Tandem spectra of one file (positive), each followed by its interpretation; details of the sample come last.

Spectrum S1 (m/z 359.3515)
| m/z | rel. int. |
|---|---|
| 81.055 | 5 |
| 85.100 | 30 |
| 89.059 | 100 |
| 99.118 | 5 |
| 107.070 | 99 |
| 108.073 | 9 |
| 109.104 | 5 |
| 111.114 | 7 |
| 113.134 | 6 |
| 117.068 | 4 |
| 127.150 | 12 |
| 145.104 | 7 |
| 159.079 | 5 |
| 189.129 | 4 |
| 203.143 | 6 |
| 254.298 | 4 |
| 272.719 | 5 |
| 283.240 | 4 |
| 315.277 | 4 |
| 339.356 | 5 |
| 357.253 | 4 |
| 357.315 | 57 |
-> Likely formula C22H46O3 ([M+H]+, ion C22H47O3+). This scan alone may not settle the call. (p = 0.89). Retention 7.5 min.
Fragment ions: m/z 107.070 C4H11O3+
Possible structures for C22H46O3 [M+H]+ (probability): 2-(2-octadecoxyethoxy)ethanol, CCCCCCCCCCCCCCCCCCOCCOCCO, p=0.41; 2-[2-(16-methylheptadecoxy)ethoxy]ethanol, CC(C)CCCCCCCCCCCCCCCOCCOCCO, p=0.03; 2-methoxy-3-octadecoxypropan-1-ol, CCCCCCCCCCCCCCCCCCOCC(CO)OC, p=0.03; none of these, p=0.53

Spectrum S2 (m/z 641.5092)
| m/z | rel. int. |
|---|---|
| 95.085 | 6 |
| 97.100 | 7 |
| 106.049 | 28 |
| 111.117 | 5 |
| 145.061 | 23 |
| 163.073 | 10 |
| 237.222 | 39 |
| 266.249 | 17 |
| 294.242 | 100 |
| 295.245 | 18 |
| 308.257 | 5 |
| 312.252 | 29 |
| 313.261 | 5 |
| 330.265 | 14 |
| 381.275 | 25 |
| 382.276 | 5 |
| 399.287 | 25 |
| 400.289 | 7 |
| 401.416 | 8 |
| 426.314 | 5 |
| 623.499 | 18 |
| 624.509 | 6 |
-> Likely formula C36H68N2O7 ([M+H]+, ion C36H69N2O7+). Likely class: Carboxylic acids and derivatives. (p = 0.98). Retention 7.8 min.
Fragment ions: m/z 95.085 C7H11+; m/z 97.100 C7H13+; m/z 106.049 C3H8NO3+; m/z 111.117 C8H15+; m/z 145.061 C5H9N2O3+; m/z 237.222 C16H29O+; m/z 266.249 C17H32NO+; m/z 294.242 C18H32NO2+; m/z 308.257 C19H34NO2+; m/z 312.252 C18H34NO3+; m/z 330.265 C18H36NO4+; m/z 381.275 C21H37N2O4+; m/z 623.499 C36H67N2O6+ (H2O lost)
Possible structures for C36H68N2O7 [M+H]+ (probability): Topostin D (D640), CCCCCCCCCCCCCC(CC(=O)NCC(=O)NC(CO)C(=O)O)OC(=O)CCCCCCCCCCCC(C)C, p=0.14; CC(C)CCCCCCCCCCCC(=O)OC(CCCCCCCCCCC(C)C)CC(=O)NCC(=O)NC(CO)C(=O)O, p=0.14; NAGlySer 15:0/16:0, CCCCCCCCCCCCCCC(=O)OC(CCCCCCCC)CCCCCCC(=O)NCC(=O)NC(CO)C(=O)O, p=0.04; none of these, p=0.68

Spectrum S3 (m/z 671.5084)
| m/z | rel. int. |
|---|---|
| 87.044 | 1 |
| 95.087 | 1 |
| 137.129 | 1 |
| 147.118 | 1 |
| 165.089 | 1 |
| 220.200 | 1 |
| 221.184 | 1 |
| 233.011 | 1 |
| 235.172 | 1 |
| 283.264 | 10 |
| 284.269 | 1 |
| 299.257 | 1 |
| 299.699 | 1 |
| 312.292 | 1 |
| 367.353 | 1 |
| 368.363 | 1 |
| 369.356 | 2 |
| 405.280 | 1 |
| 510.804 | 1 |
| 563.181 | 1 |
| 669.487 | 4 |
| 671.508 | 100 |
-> Low-mass fragments fit 87.044 C4H7O2+. No confident formula. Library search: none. Retention 7.8 min.

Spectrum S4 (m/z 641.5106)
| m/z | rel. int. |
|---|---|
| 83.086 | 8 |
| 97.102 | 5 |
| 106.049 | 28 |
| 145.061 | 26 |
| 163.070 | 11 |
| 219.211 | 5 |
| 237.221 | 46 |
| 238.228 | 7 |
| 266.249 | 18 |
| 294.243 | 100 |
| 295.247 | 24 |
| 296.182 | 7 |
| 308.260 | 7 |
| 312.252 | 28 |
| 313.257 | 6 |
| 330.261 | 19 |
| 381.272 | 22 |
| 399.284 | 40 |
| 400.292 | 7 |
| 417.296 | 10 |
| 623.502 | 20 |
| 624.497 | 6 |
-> Likely formula C36H68N2O7 ([M+H]+, ion C36H69N2O7+). Likely class: Carboxylic acids and derivatives. (p = 0.98). Retention 7.8 min.
Fragment ions: m/z 83.086 C6H11+; m/z 106.049 C3H8NO3+; m/z 145.061 C5H9N2O3+; m/z 163.070 C5H11N2O4+; m/z 219.211 C16H27+; m/z 237.221 C16H29O+; m/z 294.243 C18H32NO2+; m/z 312.252 C18H34NO3+; m/z 399.284 C21H39N2O5+; m/z 417.296 C21H41N2O6+
Possible structures for C36H68N2O7 [M+H]+ (probability): Topostin D (D640), CCCCCCCCCCCCCC(CC(=O)NCC(=O)NC(CO)C(=O)O)OC(=O)CCCCCCCCCCCC(C)C, p=0.14; CC(C)CCCCCCCCCCCC(=O)OC(CCCCCCCCCCC(C)C)CC(=O)NCC(=O)NC(CO)C(=O)O, p=0.14; NAGlySer 15:0/16:0, CCCCCCCCCCCCCCC(=O)OC(CCCCCCCC)CCCCCCC(=O)NCC(=O)NC(CO)C(=O)O, p=0.04; none of these, p=0.68

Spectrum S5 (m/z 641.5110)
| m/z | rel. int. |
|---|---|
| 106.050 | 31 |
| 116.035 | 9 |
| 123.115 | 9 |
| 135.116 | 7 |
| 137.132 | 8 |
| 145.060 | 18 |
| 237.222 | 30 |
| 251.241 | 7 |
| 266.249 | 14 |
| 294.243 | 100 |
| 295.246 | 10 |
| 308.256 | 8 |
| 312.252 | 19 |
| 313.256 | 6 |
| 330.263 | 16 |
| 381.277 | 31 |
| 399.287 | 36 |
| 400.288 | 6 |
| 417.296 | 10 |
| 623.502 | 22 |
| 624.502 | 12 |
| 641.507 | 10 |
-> Likely formula C36H68N2O7 ([M+H]+, ion C36H69N2O7+). Likely class: Carboxylic acids and derivatives. (p = 0.98). Retention 7.8 min.
Fragment ions: m/z 106.050 C3H8NO3+; m/z 135.116 C10H15+; m/z 137.132 C10H17+; m/z 145.060 C5H9N2O3+; m/z 237.222 C16H29O+; m/z 294.243 C18H32NO2+; m/z 308.256 C19H34NO2+; m/z 312.252 C18H34NO3+; m/z 330.263 C18H36NO4+; m/z 399.287 C21H39N2O5+; m/z 417.296 C21H41N2O6+; m/z 624.502 C36H68N2O6+•; m/z 641.507 precursor
Possible structures for C36H68N2O7 [M+H]+ (probability): Topostin D (D640), CCCCCCCCCCCCCC(CC(=O)NCC(=O)NC(CO)C(=O)O)OC(=O)CCCCCCCCCCCC(C)C, p=0.14; CC(C)CCCCCCCCCCCC(=O)OC(CCCCCCCCCCC(C)C)CC(=O)NCC(=O)NC(CO)C(=O)O, p=0.14; NAGlySer 15:0/16:0, CCCCCCCCCCCCCCC(=O)OC(CCCCCCCC)CCCCCCC(=O)NCC(=O)NC(CO)C(=O)O, p=0.04; none of these, p=0.68

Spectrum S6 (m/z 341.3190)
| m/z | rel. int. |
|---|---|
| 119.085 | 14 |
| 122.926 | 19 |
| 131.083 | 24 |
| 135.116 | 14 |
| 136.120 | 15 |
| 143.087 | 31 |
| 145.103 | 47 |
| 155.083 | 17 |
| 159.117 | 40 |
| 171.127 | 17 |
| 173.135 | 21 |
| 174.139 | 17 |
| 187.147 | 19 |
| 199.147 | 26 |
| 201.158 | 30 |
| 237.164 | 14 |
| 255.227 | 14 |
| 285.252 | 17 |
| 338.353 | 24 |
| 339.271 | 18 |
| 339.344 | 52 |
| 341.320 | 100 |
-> Tentative composition C25H41+. Much of the strong signal is not assigned to this ion. Retention 7.7 min.

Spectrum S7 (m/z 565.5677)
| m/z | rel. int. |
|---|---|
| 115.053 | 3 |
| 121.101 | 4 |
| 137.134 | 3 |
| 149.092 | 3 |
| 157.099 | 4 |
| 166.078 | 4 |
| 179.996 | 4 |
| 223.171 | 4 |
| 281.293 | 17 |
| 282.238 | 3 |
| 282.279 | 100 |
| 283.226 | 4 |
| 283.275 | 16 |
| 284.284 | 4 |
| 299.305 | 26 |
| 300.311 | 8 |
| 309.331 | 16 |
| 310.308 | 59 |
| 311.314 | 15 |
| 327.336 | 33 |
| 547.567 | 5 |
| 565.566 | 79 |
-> [M+H]+ of C36H72N2O2; probably N-[2-(hexadecanoylamino)ethyl]octadecanamide, CCCCCCCCCCCCCCCCCC(=O)NCCNC(=O)CCCCCCCCCCCCCCC or a near isomer. (p = 0.71). Retention 7.9 min.
Fragment ions: m/z 281.293 C18H37N2+; m/z 282.279 C18H36NO+; m/z 283.275 C17H35N2O+; m/z 299.305 C18H39N2O+; m/z 310.308 C20H40NO+; m/z 327.336 C20H43N2O+; m/z 565.566 precursor
Possible structures for C36H72N2O2 [M+H]+ (probability): N-[2-(hexadecanoylamino)ethyl]octadecanamide, CCCCCCCCCCCCCCCCCC(=O)NCCNC(=O)CCCCCCCCCCCCCCC, p=0.71; none of these, p=0.29

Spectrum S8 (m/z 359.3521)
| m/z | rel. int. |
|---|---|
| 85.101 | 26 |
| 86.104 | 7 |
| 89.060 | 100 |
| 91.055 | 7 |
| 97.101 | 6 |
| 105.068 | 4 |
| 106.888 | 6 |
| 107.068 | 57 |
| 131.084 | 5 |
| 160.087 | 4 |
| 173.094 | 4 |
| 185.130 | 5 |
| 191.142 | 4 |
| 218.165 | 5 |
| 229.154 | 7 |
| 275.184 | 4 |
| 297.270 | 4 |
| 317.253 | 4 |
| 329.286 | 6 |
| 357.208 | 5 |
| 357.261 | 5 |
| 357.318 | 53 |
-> Likely formula C22H46O3 ([M+H]+, ion C22H47O3+). This scan alone may not settle the call. (p = 0.92). Retention 7.5 min.
Fragment ions: m/z 85.101 C6H13+; m/z 97.101 C7H13+
Possible structures for C22H46O3 [M+H]+ (probability): 2-(2-octadecoxyethoxy)ethanol, CCCCCCCCCCCCCCCCCCOCCOCCO, p=0.46; 2-[2-(16-methylheptadecoxy)ethoxy]ethanol, CC(C)CCCCCCCCCCCCCCCOCCOCCO, p=0.03; 2-methoxy-3-octadecoxypropan-1-ol, CCCCCCCCCCCCCCCCCCOCC(CO)OC, p=0.03; none of these, p=0.48

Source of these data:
Source: Homo sapiens
MS platform: maXis
Material: feces (swab extract)
Extract: 90% ethanol
Method: RP C18 LC-MS/MS positive, maXis qTOF
Dataset: AMG 500 antibiotics 09222016
